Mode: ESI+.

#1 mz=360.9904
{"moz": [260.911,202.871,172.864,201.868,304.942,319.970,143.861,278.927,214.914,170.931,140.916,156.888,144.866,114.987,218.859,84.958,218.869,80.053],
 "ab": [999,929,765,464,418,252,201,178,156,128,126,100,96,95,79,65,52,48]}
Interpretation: Likely inorganic or metal-containing ion. RT 14.3 min.

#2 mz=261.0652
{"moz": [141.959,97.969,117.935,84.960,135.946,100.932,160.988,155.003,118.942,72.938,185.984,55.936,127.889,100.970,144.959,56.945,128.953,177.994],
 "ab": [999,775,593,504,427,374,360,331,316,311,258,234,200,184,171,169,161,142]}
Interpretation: Likely inorganic or metal-containing ion. RT 14.3 min.

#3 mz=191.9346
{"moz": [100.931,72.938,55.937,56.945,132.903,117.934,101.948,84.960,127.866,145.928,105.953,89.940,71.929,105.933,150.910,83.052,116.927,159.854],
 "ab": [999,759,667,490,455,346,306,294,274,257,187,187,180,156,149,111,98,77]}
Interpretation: Likely inorganic or metal-containing ion. RT 14.3 min.

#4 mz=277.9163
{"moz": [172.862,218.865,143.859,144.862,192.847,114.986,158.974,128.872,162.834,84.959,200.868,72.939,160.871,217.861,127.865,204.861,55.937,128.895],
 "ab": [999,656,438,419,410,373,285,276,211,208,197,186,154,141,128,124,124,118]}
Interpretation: Likely inorganic or metal-containing ion. RT 14.3 min.

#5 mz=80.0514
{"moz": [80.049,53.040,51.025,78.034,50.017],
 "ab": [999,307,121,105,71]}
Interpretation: Composition C5H6N+; not identified further. RT 14.3 min.

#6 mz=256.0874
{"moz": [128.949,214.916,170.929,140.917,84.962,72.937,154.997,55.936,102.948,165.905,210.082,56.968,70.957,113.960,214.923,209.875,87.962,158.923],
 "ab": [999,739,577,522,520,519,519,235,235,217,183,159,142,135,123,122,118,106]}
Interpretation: Reads as iron adduct ion (FeC10H20N2O2+). RT 14.3 min.

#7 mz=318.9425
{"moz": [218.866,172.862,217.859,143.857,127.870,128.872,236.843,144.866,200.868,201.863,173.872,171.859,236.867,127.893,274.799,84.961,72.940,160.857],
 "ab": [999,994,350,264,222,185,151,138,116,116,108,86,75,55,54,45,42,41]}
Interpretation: Likely inorganic or metal-containing ion. RT 14.3 min.

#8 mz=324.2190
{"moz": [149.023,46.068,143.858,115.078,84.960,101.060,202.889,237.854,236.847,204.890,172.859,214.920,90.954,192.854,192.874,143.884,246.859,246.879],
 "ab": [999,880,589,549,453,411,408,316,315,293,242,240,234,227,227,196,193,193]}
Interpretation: Best ion formula, uncertain: C18H30NO4+. This scan alone may not settle the call. Much of the strong signal is not assigned to this ion. RT 14.4 min.

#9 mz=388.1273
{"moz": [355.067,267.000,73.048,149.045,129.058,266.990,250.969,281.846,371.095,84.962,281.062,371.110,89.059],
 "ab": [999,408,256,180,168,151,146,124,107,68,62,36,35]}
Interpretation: Likely siloxane background ion. RT 14.6 min.

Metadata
Source given for the study: unidentified soil organisms
Instrument: TripleTOF 5600
This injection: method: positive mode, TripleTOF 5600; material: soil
Study: Nitrogen deposition soil samples
Tags: untargeted soil metabolomics
